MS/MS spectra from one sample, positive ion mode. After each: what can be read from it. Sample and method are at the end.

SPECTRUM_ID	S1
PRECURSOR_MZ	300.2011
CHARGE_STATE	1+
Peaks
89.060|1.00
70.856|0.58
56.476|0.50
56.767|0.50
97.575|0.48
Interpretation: Best ion formula, uncertain: C12H30NO7+. This ion alone may not settle the call. Some main peaks are unassigned, so the spectrum may be mixed. Retention 5.9 min. Collision energy 50.

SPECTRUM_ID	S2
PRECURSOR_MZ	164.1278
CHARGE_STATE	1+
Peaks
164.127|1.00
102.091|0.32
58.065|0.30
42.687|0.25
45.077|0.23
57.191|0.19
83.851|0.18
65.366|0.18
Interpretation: Likely formula C7H17NO3 ([M+H]+, ion C7H18NO3+). Retention 5.9 min. Collision energy 50.

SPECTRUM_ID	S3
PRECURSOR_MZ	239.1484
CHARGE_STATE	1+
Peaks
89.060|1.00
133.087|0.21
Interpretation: Composition C10H23O6+; not identified further. This scan alone may not settle the call. (p = 0.97). Retention 5.9 min. Collision energy 50.
Structure candidates for C10H22O6 [M+H]+, most likely first: 0.47 pentaethylene glycol, OCCOCCOCCOCCOCCO; 0.53 other

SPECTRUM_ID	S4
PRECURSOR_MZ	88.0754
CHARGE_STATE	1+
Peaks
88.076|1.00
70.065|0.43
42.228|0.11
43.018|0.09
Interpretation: Likely formula C4H9NO ([M+H]+, ion C4H10NO+). (p = 0.88). Retention 5.9 min. Collision energy 50.
Structure candidates for C4H9NO [M+H]+, most likely first: 0.24 Dimethylacetamide, CC(=O)N(C)C; 0.07 3-aminobutan-2-one, CC(=O)C(C)N; 0.04 pyrrolidin-3-ol, OC1CCNC1; 0.03 2-(1-Aziridinyl)ethanol, OCCN1CC1; 0.62 other

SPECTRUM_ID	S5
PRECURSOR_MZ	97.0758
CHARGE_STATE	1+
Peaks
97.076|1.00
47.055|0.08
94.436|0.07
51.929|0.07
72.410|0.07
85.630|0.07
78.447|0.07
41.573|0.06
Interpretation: Composition C5H9N2+; not identified further. This scan alone may not settle the call. Retention 5.9 min. Collision energy 50.

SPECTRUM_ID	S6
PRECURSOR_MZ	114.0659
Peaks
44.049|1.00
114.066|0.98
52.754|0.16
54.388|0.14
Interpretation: Likely formula C4H7N3O ([M+H]+, ion C4H8N3O+). This scan alone may not settle the call. (p = 0.78). Retention 5.9 min. Collision energy 50.
Structure candidates for C4H7N3O [M+H]+, most likely first: 0.33 Creatinine, CN1CC(=O)NC1=N; 0.03 2-amino-1,4-dihydropyrimidin-4-ol, NC1=NC(O)C=CN1; 0.64 other

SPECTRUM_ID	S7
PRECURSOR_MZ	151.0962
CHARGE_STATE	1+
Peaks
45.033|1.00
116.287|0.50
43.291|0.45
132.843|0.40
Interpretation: Composition C6H15O4+; not identified further. This scan alone may not settle the call. Some main peaks are unassigned, so the spectrum may be mixed. Retention 5.9 min. Collision energy 50.

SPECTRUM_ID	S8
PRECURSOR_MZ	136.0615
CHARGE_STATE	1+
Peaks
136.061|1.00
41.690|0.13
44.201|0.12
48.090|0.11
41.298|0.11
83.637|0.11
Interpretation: Composition C5H6N5+; not identified further. This scan alone may not settle the call. Retention 5.9 min. Collision energy 50.

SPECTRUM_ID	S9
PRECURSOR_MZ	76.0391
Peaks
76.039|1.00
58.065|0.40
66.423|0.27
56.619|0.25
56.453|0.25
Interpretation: Composition C2H6NO2+; not identified further. This scan alone may not settle the call. Retention 5.9 min. Collision energy 50.

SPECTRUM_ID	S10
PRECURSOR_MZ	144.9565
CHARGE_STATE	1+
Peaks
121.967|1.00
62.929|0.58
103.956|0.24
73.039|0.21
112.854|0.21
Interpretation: Reads as inorganic or metal-containing ion. (p = 0.65). Retention 5.9 min. Collision energy 50.

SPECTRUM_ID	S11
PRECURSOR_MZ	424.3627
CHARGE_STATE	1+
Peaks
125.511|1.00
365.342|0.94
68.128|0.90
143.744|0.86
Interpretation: Best ion formula, uncertain: C22H50NO6+. This scan alone may not settle the call. Some main peaks are unassigned, so the spectrum may be mixed. Retention 5.9 min. Collision energy 50.

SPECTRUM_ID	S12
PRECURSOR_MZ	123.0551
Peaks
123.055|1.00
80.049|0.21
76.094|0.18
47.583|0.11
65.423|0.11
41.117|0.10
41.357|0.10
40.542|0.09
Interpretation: Composition C6H7N2O+; not identified further. This scan alone may not settle the call. Retention 5.9 min. Collision energy 50.

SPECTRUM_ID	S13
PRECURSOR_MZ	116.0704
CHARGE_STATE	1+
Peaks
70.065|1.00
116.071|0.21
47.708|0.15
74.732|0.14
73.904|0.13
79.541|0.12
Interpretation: Likely formula C5H9NO2 ([M+H]+, ion C5H10NO2+). Class: Carboxylic acids and derivatives. This scan alone may not settle the call. (p = 0.80). Retention 5.9 min. Collision energy 50.
Structure candidates for C5H9NO2 [M+H]+, most likely first: 0.33 Proline, O=C(O)C1CCCN1; 0.67 other

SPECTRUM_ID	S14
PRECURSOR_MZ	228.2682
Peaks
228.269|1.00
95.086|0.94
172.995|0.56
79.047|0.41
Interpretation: Best ion formula, uncertain: C15H34N+. The spectrum may be mixed. Retention 5.9 min. Collision energy 50.

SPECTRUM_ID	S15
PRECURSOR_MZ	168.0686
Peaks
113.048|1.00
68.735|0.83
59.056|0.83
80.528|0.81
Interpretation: Composition C5H14NO3S+; not identified further. This ion alone may not settle the call. Some main peaks are unassigned, so the spectrum may be mixed. The spectrum may be mixed. Retention 5.9 min. Collision energy 50.

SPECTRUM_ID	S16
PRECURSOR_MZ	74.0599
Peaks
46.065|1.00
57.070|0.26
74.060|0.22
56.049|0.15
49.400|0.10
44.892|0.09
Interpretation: Likely formula C3H7NO ([M+H]+, ion C3H8NO+). (p = 0.98) The spectrum may be mixed. Retention 5.9 min. Collision energy 50.
Structure candidates for C3H7NO [M+H]+, most likely first: 0.49 Dimethylformamide, CN(C)C=O; 0.11 N-Methylacetamide, CNC(C)=O; 0.40 other

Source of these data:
Mass spectrometer: Thermo Orbitrap Exploris 240
Run type: blank
Title: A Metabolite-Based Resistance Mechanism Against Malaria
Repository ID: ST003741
